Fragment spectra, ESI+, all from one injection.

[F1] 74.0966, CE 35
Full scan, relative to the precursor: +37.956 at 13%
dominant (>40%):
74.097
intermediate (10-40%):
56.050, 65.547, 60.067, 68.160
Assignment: Ion formula C4H12N+; adduct and structure open. A better scan would help confirm this. It comes off at 9.9 min.

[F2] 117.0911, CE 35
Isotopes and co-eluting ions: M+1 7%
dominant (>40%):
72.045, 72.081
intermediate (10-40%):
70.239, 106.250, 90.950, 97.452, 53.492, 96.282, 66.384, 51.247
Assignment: C6H13O2+; most likely C6H12O2 as [M+H]+. No structure assigned. Some main peaks are unassigned, so the spectrum may be mixed. It comes off at 9.9 min.

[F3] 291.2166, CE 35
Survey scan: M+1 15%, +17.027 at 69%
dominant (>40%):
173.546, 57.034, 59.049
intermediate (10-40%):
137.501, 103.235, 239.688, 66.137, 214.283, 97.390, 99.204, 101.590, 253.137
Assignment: Ion formula C15H31O5+; adduct and structure open. Some main peaks are unassigned, so the spectrum may be mixed. It comes off at 9.8 min.

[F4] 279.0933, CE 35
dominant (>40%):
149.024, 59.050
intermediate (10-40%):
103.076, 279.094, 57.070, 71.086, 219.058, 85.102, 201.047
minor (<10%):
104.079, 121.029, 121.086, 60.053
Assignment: Best ion formula, uncertain: C18H16OP+. Some main peaks are unassigned, so the spectrum may be mixed. The spectrum may be mixed. It comes off at 9.8 min.

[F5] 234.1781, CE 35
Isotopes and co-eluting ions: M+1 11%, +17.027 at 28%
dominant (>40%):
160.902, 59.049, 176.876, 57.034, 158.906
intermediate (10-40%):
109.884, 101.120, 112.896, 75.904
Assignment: Ion formula C12H25O4+; adduct and structure open. The selected precursor is its M+1 isotope peak. It comes off at 9.8 min.

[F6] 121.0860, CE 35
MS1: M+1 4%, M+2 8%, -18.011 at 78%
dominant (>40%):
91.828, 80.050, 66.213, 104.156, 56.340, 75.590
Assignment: Best ion formula, uncertain: C5H13O3+. A better scan would help confirm this. Some main peaks are unassigned, so the spectrum may be mixed. It comes off at 9.9 min.

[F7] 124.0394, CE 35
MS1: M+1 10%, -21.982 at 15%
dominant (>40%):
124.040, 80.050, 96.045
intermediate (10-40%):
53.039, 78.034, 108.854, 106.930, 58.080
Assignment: [M+H]+ of C6H5NO2; a weak lead is nicotinic acid, O=C(O)c1cccnc1 or something close to it. It comes off at 9.8 min.
Annotated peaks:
- 53.039: C4H5+ (loss of C2HNO2)
- 78.034: C5H4N+ (loss of CH2O2)
- 80.050: C5H6N+ (loss of CO2)
- 96.045: C5H6NO+ (loss of CO)
- 124.040: C6H6NO2+ precursor
Structure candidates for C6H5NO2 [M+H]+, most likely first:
- nicotinic acid, O=C(O)c1cccnc1: 35%
- Isonicotinic acid, O=C(O)c1ccncc1: 7%
- 1,4-dihydrofuro[3,4-b]pyrrol-6-one, O=C1OCc2cc[nH]c21: 3%
- something else: 55%

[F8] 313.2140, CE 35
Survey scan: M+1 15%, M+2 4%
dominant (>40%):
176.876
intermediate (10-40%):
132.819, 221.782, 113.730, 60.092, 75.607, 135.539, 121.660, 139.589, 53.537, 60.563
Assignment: Ion formula C16H34KO3+; adduct and structure open. Another ion of the same compound would help confirm this. Some main peaks are unassigned, so the spectrum may be mixed. It comes off at 9.8 min.

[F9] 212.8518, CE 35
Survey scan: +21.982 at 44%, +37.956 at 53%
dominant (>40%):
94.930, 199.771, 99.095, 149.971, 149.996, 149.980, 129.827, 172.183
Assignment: Reads as inorganic or metal-containing ion. It comes off at 9.8 min.

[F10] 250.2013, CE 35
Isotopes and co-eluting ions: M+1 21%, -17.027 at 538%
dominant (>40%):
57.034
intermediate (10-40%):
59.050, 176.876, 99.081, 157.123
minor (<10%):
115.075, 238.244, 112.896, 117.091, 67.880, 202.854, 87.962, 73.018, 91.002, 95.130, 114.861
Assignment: Best ion formula, uncertain: C12H28NO4+. It comes off at 9.9 min.
Annotated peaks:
- 57.034: C3H5O+
- 59.050: C3H7O+
- 91.002: C2H3O4+
- 99.081: C6H11O+
- 115.075: C6H11O2+
- 117.091: C6H13O2+
- 157.123: C9H17O2+ (loss of C3H11NO2)
Structure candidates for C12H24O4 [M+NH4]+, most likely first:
- C=CCOCC(C)OCC(C)OCC(C)O: 31%
- 2-[2-(2-prop-2-enoxypropoxy)propoxy]propan-1-ol, C=CCOC(C)COC(C)COC(C)CO: 5%
- something else: 64%

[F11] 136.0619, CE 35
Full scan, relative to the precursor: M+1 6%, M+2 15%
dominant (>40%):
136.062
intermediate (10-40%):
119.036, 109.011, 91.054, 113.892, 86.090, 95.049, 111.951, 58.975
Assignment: Ion formula C5H6N5+; adduct and structure open. It comes off at 9.9 min.

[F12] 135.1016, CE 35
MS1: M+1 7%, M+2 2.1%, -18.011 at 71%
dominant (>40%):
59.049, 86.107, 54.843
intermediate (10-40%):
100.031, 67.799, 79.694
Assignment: C6H15O3+; most likely C6H14O3 as [M+H]+. No structure assigned. Some main peaks are unassigned, so the spectrum may be mixed. It comes off at 9.8 min.

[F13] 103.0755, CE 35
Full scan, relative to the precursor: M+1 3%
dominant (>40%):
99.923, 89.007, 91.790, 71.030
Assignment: C5H11O2+; most likely C5H10O2 as [M+H]+. No structure assigned. Some main peaks are unassigned, so the spectrum may be mixed. It comes off at 9.9 min.

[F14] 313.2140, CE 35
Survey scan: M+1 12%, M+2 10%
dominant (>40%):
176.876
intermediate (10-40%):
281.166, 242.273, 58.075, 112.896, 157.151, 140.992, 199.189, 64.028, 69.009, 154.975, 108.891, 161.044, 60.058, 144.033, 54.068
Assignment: Ion formula C16H34KO3+; adduct and structure open. Another ion of the same compound would help confirm this. Some main peaks are unassigned, so the spectrum may be mixed. It comes off at 9.9 min.

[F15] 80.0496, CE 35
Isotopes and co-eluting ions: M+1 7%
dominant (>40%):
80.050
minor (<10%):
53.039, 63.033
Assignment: Ion formula C5H6N+; adduct and structure open. A better scan would help confirm this. It comes off at 9.8 min.
Annotated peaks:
- 53.039: C4H5+ (loss of HCN)
- 80.050: C5H6N+ precursor

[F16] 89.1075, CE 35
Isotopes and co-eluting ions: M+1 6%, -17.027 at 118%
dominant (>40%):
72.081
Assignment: C4H13N2+; most likely C4H12N2 as [M+H]+. No structure assigned. It comes off at 9.9 min.
Annotated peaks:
- 72.081: C4H10N+ (loss of NH3)
Structure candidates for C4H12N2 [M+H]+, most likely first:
- Putrescine, NCCCCN: 37%
- N-Ethylethylenediamine, CCNCCN: 5%
- something else: 58%

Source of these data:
Organism: Vibrio cholerae
MS platform: Thermo Fusion Orbitrap
Method: hilic pos
Material: bacterial cells
Strain: N16961 background
Dataset: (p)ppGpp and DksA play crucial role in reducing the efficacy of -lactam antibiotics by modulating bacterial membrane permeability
